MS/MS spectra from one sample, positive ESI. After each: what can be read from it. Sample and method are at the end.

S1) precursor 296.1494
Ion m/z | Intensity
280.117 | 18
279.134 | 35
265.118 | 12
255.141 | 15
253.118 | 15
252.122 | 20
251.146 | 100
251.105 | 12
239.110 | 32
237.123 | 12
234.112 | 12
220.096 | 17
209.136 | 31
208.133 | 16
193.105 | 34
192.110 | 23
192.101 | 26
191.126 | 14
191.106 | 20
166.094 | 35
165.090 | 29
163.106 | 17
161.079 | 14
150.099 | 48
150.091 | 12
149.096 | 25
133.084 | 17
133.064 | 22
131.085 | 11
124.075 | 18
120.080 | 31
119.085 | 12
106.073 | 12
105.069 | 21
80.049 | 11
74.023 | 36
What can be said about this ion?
Composition C15H22NO5+; not identified further. This scan alone may not settle the call. Some main peaks are unassigned, so the spectrum may be mixed. Elutes at 183 s.

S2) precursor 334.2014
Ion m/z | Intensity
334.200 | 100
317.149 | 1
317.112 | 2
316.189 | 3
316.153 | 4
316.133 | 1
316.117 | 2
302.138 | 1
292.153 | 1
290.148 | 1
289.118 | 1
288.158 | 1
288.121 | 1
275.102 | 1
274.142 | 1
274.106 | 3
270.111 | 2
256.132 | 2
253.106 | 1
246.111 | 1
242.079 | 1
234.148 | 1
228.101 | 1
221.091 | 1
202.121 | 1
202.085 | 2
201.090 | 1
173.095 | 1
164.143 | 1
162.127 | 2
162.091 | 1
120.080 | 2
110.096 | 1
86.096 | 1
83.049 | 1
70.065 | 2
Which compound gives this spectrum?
Composition C19H28NO4+; not identified further. This scan alone may not settle the call. Elutes at 184 s.

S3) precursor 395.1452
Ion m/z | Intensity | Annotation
395.145 | 100 | precursor
378.156 | 8 | 
378.119 | 11 | 
377.171 | 25 | 
377.134 | 63 | C18H21N2O7+
377.087 | 6 | 
363.155 | 14 | 
363.119 | 29 | C17H19N2O7+
359.123 | 12 | C18H19N2O6+
351.156 | 7 | 
349.177 | 7 | 
349.139 | 19 | C17H21N2O6+
345.108 | 11 | C17H17N2O6+
335.161 | 7 | 
335.124 | 17 | C16H19N2O6+
333.145 | 6 | C17H21N2O5+
332.113 | 6 | 
331.132 | 7 | 
331.117 | 6 | 
321.109 | 8 | 
317.113 | 12 | C16H17N2O5+
307.130 | 7 | 
303.135 | 7 | 
290.101 | 6 | C15H16NO5+
289.119 | 7 | 
285.112 | 6 | C17H17O4+
271.096 | 8 | C16H15O4+
257.117 | 7 | C16H17O3+
243.101 | 7 | C15H15O3+
229.086 | 6 | C14H13O3+
225.090 | 6 | C15H13O2+
215.106 | 6 | C14H15O2+
182.081 | 7 | C9H12NO3+
173.096 | 6 | C12H13O+
164.070 | 6 | C9H10NO2+
152.070 | 6 | C8H10NO2+
Which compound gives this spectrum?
C18H23N2O8+; most likely C18H22N2O8 as [M+H]+. No structure assigned. Elutes at 186 s.

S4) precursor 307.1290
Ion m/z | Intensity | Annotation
307.128 | 100 | precursor
290.101 | 8 | C15H16NO5+
289.154 | 20 | 
289.118 | 29 | C15H17N2O4+
279.134 | 7 | C14H19N2O4+
275.138 | 50 | 
275.102 | 13 | C14H15N2O4+
262.107 | 8 | C14H16NO4+
261.123 | 10 | C14H17N2O3+
261.111 | 7 | 
261.075 | 5 | C14H13O5+
257.127 | 5 | 
247.144 | 12 | 
247.107 | 17 | C13H15N2O3+
247.095 | 6 | C14H15O4+
247.059 | 6 | 
243.101 | 6 | 
233.128 | 6 | C13H17N2O2+
233.080 | 6 | C13H13O4+
230.080 | 9 | C13H12NO3+
229.133 | 5 | C14H17N2O+
229.097 | 7 | C13H13N2O2+
206.117 | 5 | C12H16NO2+
205.097 | 9 | C11H13N2O2+
203.117 | 5 | C12H15N2O+
201.090 | 7 | C13H13O2+
187.074 | 6 | C12H11O2+
177.091 | 5 | C11H13O2+
175.111 | 6 | C12H15O+
173.095 | 9 | C12H13O+
161.096 | 6 | C11H13O+
159.080 | 8 | C11H11O+
147.080 | 6 | C10H11O+
135.080 | 10 | C9H11O+
98.060 | 8 | C5H8NO+
97.064 | 9 | C6H9O+
Identity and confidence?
Composition C15H19N2O5+; not identified further. Elutes at 187 s.

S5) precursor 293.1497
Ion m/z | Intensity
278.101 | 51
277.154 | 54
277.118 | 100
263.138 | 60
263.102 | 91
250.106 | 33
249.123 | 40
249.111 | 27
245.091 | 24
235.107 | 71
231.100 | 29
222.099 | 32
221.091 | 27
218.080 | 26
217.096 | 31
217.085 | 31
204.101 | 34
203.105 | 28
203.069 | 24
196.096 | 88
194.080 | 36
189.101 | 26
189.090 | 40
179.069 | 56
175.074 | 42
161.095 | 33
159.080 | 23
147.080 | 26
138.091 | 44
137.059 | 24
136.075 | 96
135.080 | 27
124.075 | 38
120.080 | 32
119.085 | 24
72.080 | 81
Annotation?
Likely calcium adduct ion: CaC9H25N4O4+. Elutes at 189 s.

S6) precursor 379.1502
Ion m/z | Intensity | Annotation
379.150 | 100 | precursor
362.123 | 6 | C18H20NO7+
361.177 | 10 | 
361.139 | 26 | C18H21N2O6+
361.099 | 4 | 
347.160 | 8 | 
347.124 | 19 | C17H19N2O6+
343.128 | 4 | C18H19N2O5+
335.160 | 5 | C17H23N2O5+
334.129 | 4 | C17H20NO6+
333.145 | 7 | 
333.097 | 5 | C17H17O7+
329.113 | 7 | C17H17N2O5+
319.130 | 5 | 
317.149 | 5 | C17H21N2O4+
316.118 | 4 | C17H18NO5+
315.122 | 8 | 
301.119 | 6 | 
287.104 | 4 | 
281.194 | 6 | 
273.124 | 4 | 
273.111 | 4 | C16H17O4+
269.118 | 3 | C17H17O3+
269.080 | 4 | C16H13O4+
255.101 | 6 | C16H15O3+
245.081 | 5 | C14H13O4+
243.102 | 4 | C15H15O3+
241.086 | 4 | C15H13O3+
229.086 | 5 | C14H13O3+
227.107 | 6 | C15H15O2+
213.091 | 5 | C14H13O2+
201.091 | 4 | C13H13O2+
185.096 | 5 | C13H13O+
175.075 | 4 | C11H11O2+
173.096 | 5 | C12H13O+
163.075 | 4 | C10H11O2+
Annotation?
Best ion formula, uncertain: C18H23N2O7+. Elutes at 193 s.

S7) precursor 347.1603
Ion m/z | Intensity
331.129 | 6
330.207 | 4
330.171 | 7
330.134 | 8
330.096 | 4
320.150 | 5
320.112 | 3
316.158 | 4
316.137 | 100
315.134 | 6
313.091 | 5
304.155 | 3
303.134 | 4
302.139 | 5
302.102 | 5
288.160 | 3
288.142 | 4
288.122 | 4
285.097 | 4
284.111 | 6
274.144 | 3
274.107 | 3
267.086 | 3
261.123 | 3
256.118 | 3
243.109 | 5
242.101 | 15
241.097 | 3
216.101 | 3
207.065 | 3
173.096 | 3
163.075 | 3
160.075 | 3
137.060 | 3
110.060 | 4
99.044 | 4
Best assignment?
Composition C18H23N2O5+; not identified further. This scan alone may not settle the call. Some main peaks are unassigned, so the spectrum may be mixed. Elutes at 194 s.

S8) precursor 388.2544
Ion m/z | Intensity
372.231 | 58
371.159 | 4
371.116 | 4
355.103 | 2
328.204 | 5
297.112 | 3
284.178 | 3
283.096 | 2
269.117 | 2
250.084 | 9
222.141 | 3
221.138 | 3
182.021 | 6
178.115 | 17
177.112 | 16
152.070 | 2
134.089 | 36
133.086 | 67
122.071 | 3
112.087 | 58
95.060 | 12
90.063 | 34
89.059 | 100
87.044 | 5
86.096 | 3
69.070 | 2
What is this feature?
[M+NH4]+ of C16H34O9, probably Octaethylene glycol, OCCOCCOCCOCCOCCOCCOCCOCCO. Some main peaks are unassigned, so the spectrum may be mixed. Elutes at 195 s.

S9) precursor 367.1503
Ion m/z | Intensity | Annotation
367.151 | 100 | precursor
350.124 | 11 | C17H20NO7+
349.177 | 17 | 
349.140 | 42 | C17H21N2O6+
349.102 | 7 | 
335.161 | 9 | 
335.124 | 37 | C16H19N2O6+
332.113 | 7 | C17H18NO6+
325.139 | 6 | C15H21N2O6+
323.159 | 6 | C16H23N2O5+
322.129 | 9 | C16H20NO6+
317.114 | 11 | 
307.129 | 13 | C15H19N2O5+
306.134 | 6 | C16H20NO5+
293.114 | 7 | C14H17N2O5+
289.119 | 9 | 
275.127 | 6 | C16H19O4+
275.091 | 6 | C15H15O5+
257.117 | 6 | C16H17O3+
243.102 | 8 | C15H15O3+
233.128 | 30 | C13H17N2O2+
229.086 | 9 | C14H13O3+
221.129 | 12 | C12H17N2O2+
217.086 | 6 | C13H13O3+
215.106 | 6 | C14H15O2+
203.070 | 6 | C12H11O3+
201.091 | 6 | C13H13O2+
189.091 | 6 | C12H13O2+
187.075 | 6 | C12H11O2+
173.096 | 7 | C12H13O+
171.080 | 6 | C12H11O+
161.059 | 6 | C10H9O2+
159.080 | 6 | C11H11O+
124.076 | 10 | C7H10NO+
95.049 | 6 | C6H7O+
70.065 | 6 | C4H8N+
Best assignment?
Best ion formula, uncertain: C17H23N2O7+. This scan alone may not settle the call. Elutes at 197 s.

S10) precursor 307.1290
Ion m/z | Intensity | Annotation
307.129 | 100 | precursor
289.157 | 20 | 
289.118 | 21 | C15H17N2O4+
279.170 | 10 | 
279.135 | 6 | 
275.147 | 16 | 
275.139 | 14 | 
275.103 | 13 | C14H15N2O4+
262.107 | 6 | C14H16NO4+
261.160 | 6 | 
261.124 | 10 | C14H17N2O3+
261.111 | 6 | 
257.136 | 15 | 
247.144 | 8 | 
247.108 | 15 | C13H15N2O3+
247.096 | 5 | C14H15O4+
229.142 | 7 | 
229.097 | 6 | C13H13N2O2+
229.085 | 5 | C14H13O3+
219.101 | 6 | C13H15O3+
205.097 | 10 | C11H13N2O2+
205.086 | 5 | C12H13O3+
201.091 | 7 | C13H13O2+
193.122 | 6 | C12H17O2+
187.111 | 5 | C13H15O+
187.075 | 7 | C12H11O2+
173.096 | 8 | C12H13O+
173.059 | 5 | C11H9O2+
159.080 | 8 | C11H11O+
145.101 | 6 | C11H13+
136.075 | 5 | C8H10NO+
131.085 | 5 | C10H11+
124.075 | 7 | C7H10NO+
97.084 | 6 | 
96.080 | 13 | C6H10N+
88.075 | 11 | C4H10NO+
What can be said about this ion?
Best ion formula, uncertain: C15H19N2O5+. Elutes at 197 s.

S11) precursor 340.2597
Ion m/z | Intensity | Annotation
340.260 | 100 | precursor
322.249 | 84 | C18H32N3O2+
228.160 | 3 | 
227.175 | 25 | C12H23N2O2+
226.191 | 7 | C12H24N3O+
209.165 | 50 | C12H21N2O+
114.091 | 28 | C6H12NO+
113.107 | 10 | C6H13N2+
96.081 | 20 | C6H10N+
69.070 | 4 | C5H9+
Annotation?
[M+H]+ of C18H33N3O3, probably O=C1CCCCCNC(=O)CCCCCNC(=O)CCCCCN1. Class: Lactams. Elutes at 199 s.
Possible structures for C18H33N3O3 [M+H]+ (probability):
O=C1CCCCCNC(=O)CCCCCNC(=O)CCCCCN1, p=0.75
other, p=0.25

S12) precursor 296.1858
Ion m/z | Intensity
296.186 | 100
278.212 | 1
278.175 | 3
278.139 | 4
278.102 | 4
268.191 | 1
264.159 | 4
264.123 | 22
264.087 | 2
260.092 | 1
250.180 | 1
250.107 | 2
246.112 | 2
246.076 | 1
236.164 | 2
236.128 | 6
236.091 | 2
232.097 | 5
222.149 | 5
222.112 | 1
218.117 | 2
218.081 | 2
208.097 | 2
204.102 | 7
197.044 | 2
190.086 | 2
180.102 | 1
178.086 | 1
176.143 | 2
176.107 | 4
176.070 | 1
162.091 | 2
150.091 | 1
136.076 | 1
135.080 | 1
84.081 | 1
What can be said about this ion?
Losses from the precursor: H2O to 278.175, CH4O to 264.159. Low-mass fragments fit 150.091 C9H12NO+, 136.076 C8H10NO+. Elutes at 200 s.

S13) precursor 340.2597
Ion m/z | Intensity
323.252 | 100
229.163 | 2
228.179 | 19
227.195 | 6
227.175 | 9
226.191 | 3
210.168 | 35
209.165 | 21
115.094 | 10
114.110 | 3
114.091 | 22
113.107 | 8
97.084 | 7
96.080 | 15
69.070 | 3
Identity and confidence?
Composition C18H34N3O3+; not identified further. This scan alone may not settle the call. Some main peaks are unassigned, so the spectrum may be mixed. Elutes at 200 s.

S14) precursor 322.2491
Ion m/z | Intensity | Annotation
322.249 | 100 | precursor
226.191 | 9 | C12H24N3O+
209.165 | 73 | C12H21N2O+
208.181 | 2 | 
114.091 | 31 | C6H12NO+
113.107 | 18 | C6H13N2+
96.080 | 17 | C6H10N+
69.070 | 4 | C5H9+
59.060 | 3 | C2H7N2+
Identity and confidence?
Best ion formula, uncertain: C18H32N3O2+. Elutes at 200 s.

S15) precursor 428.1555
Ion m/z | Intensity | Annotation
428.152 | 75 | precursor
411.164 | 22 | 
411.129 | 66 | C19H23O10+
411.093 | 15 | 
410.179 | 23 | 
410.144 | 39 | C19H24NO9+
410.108 | 14 | 
396.129 | 17 | C18H22NO9+
393.155 | 42 | 
393.119 | 100 | 
393.083 | 17 | 
392.136 | 17 | 
378.119 | 16 | 
375.144 | 34 | 
375.108 | 56 | C19H19O8+
365.124 | 45 | 
364.140 | 13 | 
361.093 | 15 | 
357.133 | 17 | 
351.107 | 12 | C17H19O8+
350.124 | 16 | 
347.149 | 17 | 
347.113 | 51 | C18H19O7+
347.076 | 13 | C17H15O8+
333.097 | 25 | C17H17O7+
329.138 | 14 | 
329.102 | 23 | C18H17O6+
319.118 | 14 | C17H19O6+
315.123 | 13 | C18H19O5+
315.086 | 13 | C17H15O6+
301.107 | 21 | C17H17O5+
287.091 | 14 | C16H15O5+
285.112 | 15 | C17H17O4+
277.155 | 16 | 
273.112 | 15 | C16H17O4+
259.096 | 14 | C15H15O4+
Which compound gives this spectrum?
Composition C19H26NO10+; not identified further. Elutes at 201 s.

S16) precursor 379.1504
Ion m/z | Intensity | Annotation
379.150 | 100 | precursor
362.124 | 6 | C18H20NO7+
361.176 | 12 | 
361.139 | 23 | C18H21N2O6+
361.092 | 5 | 
347.161 | 11 | 
347.124 | 24 | C17H19N2O6+
333.145 | 7 | C17H21N2O5+
333.134 | 6 | 
329.113 | 7 | C17H17N2O5+
319.129 | 15 | C16H19N2O5+
315.123 | 6 | 
315.086 | 5 | C17H15O6+
301.119 | 6 | 
297.112 | 4 | 
287.127 | 4 | C17H19O4+
287.090 | 4 | 
273.112 | 5 | C16H17O4+
269.080 | 4 | C16H13O4+
259.096 | 5 | C15H15O4+
255.102 | 6 | C16H15O3+
245.117 | 5 | C15H17O3+
245.081 | 4 | C14H13O4+
243.102 | 6 | C15H15O3+
241.086 | 5 | C15H13O3+
231.101 | 5 | C14H15O3+
227.107 | 6 | C15H15O2+
217.086 | 5 | C13H13O3+
215.107 | 4 | C14H15O2+
215.070 | 5 | C13H11O3+
213.091 | 5 | C14H13O2+
201.091 | 4 | C13H13O2+
199.112 | 4 | C14H15O+
185.097 | 4 | C13H13O+
169.102 | 4 | C13H13+
95.049 | 4 | C6H7O+
Best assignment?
Best ion formula, uncertain: C18H23N2O7+. This scan alone may not settle the call. Elutes at 204 s.

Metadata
Acquired on: Orbitrap Fusion Lumos
Preparation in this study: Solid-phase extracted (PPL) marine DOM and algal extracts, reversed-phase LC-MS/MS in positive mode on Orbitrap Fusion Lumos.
Sample metadata: method: positive mode, MS2, Orbitrap Fusion Lumos; material: algal extract mixed with marine dissolved organic matter
Dataset: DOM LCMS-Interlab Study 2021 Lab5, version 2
